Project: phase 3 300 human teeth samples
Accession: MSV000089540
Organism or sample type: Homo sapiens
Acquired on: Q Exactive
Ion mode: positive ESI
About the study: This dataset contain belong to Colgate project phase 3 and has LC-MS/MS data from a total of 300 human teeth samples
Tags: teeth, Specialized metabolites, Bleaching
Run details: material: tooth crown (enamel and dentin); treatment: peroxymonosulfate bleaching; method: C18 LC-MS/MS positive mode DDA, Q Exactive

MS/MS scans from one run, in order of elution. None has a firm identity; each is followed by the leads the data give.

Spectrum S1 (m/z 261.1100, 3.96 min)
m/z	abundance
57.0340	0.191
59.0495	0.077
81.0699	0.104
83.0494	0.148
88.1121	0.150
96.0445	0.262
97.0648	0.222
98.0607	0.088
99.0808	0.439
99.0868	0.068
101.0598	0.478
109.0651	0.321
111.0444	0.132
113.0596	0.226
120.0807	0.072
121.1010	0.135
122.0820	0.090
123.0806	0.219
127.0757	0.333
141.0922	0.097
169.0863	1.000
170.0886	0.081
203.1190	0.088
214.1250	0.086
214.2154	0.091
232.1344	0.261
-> C13H18NaO4+; most likely C13H18O4 as [M+Na]+. No structure assigned. This scan alone may not settle the call. (p = 0.76).
Fragment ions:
- 57.0340 = C3H5O+
- 59.0495 = C3H7O+
- 81.0699 = C6H9+
- 83.0494 = C5H7O+
- 97.0648 = C6H9O+
- 99.0808 = C6H11O+
- 101.0598 = C5H9O2+
- 109.0651 = C7H9O+
- 111.0444 = C6H7O2+
- 113.0596 = C6H9O2+
- 121.1010 = C9H13+
- 127.0757 = C7H11O2+
- 141.0922 = C8H13O2+
- 169.0863 = C9H13O3+

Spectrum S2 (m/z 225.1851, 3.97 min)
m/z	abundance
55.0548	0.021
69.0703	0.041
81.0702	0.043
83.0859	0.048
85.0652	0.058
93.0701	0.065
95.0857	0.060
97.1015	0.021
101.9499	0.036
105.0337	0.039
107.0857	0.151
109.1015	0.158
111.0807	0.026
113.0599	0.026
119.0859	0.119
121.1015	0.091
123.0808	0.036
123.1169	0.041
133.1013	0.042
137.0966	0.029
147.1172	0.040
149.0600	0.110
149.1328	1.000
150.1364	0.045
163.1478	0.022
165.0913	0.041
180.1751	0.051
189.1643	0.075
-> C14H25O2+; most likely C14H24O2 as [M+H]+. No structure assigned. (p = 0.90).
Fragment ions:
- 69.0703 = C5H9+
- 81.0702 = C6H9+
- 83.0859 = C6H11+
- 85.0652 = C5H9O+
- 93.0701 = C7H9+
- 95.0857 = C7H11+
- 107.0857 = C8H11+
- 109.1015 = C8H13+
- 119.0859 = C9H11+
- 121.1015 = C9H13+
- 123.1169 = C9H15+
- 147.1172 = C11H15+
- 149.1328 = C11H17+
- 189.1643 = C14H21+

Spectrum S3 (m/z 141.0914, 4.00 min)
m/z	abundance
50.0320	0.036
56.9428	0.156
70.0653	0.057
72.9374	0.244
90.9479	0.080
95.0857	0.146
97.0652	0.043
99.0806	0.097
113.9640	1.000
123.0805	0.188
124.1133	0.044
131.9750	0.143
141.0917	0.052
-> C8H13O2+; most likely C8H12O2 as [M+H]+. No structure assigned. Much of the strong signal is not assigned to this ion.
